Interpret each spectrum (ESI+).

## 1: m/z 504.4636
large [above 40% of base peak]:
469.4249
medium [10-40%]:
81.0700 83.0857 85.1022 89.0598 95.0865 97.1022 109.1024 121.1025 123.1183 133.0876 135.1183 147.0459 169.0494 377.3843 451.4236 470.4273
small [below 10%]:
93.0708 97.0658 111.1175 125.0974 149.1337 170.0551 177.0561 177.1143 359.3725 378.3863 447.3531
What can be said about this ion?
Likely the lipid MG 26:0;O (C29H58O5, [M+NH4]+). RT 6.2 min.
Fragment ions: 469.4249 = C29H57O4+ (H2O + NH3 lost); 111.1175 = C8H15+; 97.1022 = C7H13+; 97.0658 = C6H9O+; 95.0865 = C7H11+; 93.0708 = C7H9+; 85.1022 = C6H13+; 83.0857 = C6H11+; 81.0700 = C6H9+

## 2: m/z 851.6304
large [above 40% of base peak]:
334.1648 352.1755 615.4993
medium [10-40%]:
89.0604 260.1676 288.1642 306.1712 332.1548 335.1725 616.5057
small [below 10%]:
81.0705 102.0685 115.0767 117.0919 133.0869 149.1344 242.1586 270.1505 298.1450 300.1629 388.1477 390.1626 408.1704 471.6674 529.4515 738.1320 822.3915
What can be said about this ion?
Low-mass fragments fit 117.0919 C6H13O2+, 89.0604 C4H9O2+, 81.0705 C6H9+. No confident formula. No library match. RT 6.5 min.

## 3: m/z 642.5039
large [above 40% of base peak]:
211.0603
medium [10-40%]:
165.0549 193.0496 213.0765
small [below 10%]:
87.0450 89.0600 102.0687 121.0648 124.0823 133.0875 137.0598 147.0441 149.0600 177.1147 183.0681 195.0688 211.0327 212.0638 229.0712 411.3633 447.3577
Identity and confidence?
Best ion formula, uncertain: C38H69NNaO5+. This ion alone may not settle the call. RT 6.7 min.
Fragment ions: 411.3633 = C29H47O+; 213.0765 = C10H13O5+; 211.0603 = C10H11O5+; 193.0496 = C10H9O4+; 165.0549 = C9H9O3+; 149.0600 = C9H9O2+; 147.0441 = C9H7O2+; 137.0598 = C8H9O2+; 121.0648 = C8H9O+; 87.0450 = C4H7O2+

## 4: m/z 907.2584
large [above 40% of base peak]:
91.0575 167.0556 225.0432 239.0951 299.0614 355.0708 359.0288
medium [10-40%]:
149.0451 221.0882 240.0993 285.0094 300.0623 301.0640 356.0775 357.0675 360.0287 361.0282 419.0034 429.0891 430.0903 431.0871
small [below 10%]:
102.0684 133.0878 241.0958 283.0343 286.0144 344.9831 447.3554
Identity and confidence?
Reads as siloxane background ion. RT 6.9 min.

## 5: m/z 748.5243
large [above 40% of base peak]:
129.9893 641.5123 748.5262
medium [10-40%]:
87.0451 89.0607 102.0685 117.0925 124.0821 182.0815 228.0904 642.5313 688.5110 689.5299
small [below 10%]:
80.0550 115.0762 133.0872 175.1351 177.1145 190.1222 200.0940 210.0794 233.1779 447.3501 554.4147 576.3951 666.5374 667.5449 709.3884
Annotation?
Low-mass fragments fit 115.0762 C6H11O2+. No confident formula. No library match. RT 6.9 min.

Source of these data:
Organism: Zea mays with Bacillus subtilis
Instrument: Q-Exactive
Preparation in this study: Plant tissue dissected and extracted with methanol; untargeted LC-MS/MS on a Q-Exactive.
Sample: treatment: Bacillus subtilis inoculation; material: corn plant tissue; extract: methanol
Dataset: Corn-Bacillus Interaction V
